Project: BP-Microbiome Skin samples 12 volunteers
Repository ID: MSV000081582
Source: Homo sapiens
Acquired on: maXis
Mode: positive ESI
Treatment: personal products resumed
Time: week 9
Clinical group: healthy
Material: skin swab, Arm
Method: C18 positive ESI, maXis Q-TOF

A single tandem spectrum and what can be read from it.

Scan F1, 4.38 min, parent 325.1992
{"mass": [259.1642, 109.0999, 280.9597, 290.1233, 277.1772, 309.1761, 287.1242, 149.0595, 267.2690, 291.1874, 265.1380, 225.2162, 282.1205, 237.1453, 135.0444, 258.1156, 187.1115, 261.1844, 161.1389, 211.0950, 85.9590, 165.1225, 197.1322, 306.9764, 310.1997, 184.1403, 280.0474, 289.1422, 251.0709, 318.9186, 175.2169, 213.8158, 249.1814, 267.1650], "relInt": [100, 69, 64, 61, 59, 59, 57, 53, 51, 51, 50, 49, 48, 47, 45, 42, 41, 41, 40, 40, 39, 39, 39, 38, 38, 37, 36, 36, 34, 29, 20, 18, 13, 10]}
Precursor loses CH2O2 + H2O to 261.1844. Low-mass fragments fit 161.1389 C6H17N4O+.
